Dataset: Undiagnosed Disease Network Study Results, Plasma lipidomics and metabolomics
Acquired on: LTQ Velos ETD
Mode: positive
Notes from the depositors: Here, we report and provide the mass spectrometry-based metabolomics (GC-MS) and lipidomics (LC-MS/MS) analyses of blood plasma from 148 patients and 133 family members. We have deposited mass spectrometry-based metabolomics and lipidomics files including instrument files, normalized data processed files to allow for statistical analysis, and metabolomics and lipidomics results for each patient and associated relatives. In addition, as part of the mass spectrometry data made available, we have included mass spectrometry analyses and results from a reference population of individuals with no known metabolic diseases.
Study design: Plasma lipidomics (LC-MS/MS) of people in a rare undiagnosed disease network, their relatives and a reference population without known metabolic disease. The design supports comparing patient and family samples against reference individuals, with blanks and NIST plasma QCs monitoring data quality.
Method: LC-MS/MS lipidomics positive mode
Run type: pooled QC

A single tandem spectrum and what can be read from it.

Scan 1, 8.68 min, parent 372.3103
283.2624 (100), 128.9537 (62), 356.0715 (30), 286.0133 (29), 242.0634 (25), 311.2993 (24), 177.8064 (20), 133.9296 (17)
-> The ion is C21H42NO4+.
